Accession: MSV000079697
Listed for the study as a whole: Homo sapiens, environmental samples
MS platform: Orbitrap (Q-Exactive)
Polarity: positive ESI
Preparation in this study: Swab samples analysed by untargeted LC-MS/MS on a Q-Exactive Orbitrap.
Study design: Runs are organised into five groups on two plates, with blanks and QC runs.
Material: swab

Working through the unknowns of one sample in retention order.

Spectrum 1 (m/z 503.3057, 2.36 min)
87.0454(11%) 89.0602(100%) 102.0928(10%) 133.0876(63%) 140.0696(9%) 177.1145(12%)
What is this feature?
Tentative composition C22H47O12+. The call may need more than this one scan. Estimated probability 0.60.
Assigned peaks: 89.0602 C4H9O2+
Candidates for C22H46O12 [M+H]+, with the chance of each: undecaethylene glycol, OCCOCCOCCOCCOCCOCCOCCOCCOCCOCCOCCO, p=0.50; other, p=0.50

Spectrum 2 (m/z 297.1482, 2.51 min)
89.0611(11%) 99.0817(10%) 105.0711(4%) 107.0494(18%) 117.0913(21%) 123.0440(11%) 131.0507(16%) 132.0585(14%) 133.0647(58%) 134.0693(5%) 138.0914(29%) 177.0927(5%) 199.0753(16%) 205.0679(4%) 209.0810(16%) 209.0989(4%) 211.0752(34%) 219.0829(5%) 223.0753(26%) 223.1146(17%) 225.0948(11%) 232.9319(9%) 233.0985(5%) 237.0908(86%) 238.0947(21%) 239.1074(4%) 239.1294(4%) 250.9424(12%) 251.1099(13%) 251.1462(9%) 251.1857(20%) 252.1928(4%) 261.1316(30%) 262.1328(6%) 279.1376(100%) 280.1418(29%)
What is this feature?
Composition C19H21O3+; not identified further. May be an in-source fragment.

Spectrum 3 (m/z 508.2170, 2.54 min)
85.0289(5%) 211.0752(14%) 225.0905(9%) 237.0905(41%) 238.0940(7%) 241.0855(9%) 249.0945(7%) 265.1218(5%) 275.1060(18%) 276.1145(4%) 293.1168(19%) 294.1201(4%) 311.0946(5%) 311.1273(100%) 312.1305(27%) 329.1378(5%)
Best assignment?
Ion C25H34NO10+, likely [M+NH4]+ of C25H30O10; structure open.

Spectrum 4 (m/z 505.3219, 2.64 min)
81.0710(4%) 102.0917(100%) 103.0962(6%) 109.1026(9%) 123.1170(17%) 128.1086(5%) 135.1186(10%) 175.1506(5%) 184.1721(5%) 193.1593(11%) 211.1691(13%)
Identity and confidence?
By mass alone: 123.1170 C9H15+, 102.0917 C5H12NO+. No confident formula. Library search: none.

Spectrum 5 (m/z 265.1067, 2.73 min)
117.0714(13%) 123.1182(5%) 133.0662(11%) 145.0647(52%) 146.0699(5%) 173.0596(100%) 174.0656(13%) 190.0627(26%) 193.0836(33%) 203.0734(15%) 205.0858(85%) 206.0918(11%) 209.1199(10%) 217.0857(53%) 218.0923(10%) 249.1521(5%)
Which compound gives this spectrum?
Composition C14H17O5+; not identified further. This scan alone may not settle the call. Estimated probability 0.98.
Assigned peaks: 217.0857 C13H13O3+ (CH4O2 lost); 205.0858 C12H13O3+ (C2H4O2 lost); 190.0627 C11H10O3+•; 173.0596 C11H9O2+ (C3H8O3 lost); 145.0647 C10H9O+; 133.0662 C9H9O+
Candidates for C14H16O5 [M+H]+, with the chance of each: COC(=O)C=CC=Cc1cc(OC)c(O)c(OC)c1, p=0.12; other, p=0.88

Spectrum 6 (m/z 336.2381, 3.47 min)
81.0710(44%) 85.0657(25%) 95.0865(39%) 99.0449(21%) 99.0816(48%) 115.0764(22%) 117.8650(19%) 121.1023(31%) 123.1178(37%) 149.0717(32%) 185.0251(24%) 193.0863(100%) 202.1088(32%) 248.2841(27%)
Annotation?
Tentative composition C16H34NO6+. Another ion of the same compound would help confirm this. Estimated probability 0.85.
Assigned peaks: 123.1178 C9H15+; 121.1023 C9H13+; 115.0764 C6H11O2+; 99.0816 C6H11O+; 99.0449 C5H7O2+; 95.0865 C7H11+; 85.0657 C5H9O+; 81.0710 C6H9+

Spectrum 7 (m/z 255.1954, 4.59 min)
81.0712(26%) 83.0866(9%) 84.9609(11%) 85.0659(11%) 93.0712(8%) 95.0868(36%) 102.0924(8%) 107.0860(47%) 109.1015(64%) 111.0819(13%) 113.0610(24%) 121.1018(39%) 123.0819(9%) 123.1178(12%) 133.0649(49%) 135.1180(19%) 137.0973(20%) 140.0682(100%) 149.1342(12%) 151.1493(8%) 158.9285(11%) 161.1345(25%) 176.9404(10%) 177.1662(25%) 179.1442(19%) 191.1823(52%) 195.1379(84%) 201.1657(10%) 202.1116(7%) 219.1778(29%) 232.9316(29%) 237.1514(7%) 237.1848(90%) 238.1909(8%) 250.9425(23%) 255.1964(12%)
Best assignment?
Ion C15H27O3+, likely [M+H]+ of C15H26O3; structure open. Estimated probability 0.95.
Assigned peaks: 255.1964 precursor; 237.1848 C15H25O2+ (H2O lost); 195.1379 C12H19O2+ (C3H8O lost); 179.1442 C12H19O+ (C3H8O2 lost); 151.1493 C11H19+; 137.0973 C9H13O+; 135.1180 C10H15+; 133.0649 C9H9O+; 123.1178 C9H15+; 121.1018 C9H13+; 109.1015 C8H13+; 107.0860 C8H11+; 95.0868 C7H11+; 85.0659 C5H9O+; 83.0866 C6H11+

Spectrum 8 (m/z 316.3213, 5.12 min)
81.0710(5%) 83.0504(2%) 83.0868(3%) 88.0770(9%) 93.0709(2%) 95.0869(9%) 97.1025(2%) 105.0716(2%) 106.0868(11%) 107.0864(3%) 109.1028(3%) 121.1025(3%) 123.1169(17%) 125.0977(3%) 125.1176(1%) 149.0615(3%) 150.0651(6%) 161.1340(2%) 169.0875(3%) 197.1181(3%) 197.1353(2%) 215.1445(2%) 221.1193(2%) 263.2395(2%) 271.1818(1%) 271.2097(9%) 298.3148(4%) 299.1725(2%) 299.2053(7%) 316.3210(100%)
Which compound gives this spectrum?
Tentative composition C19H42NO2+.
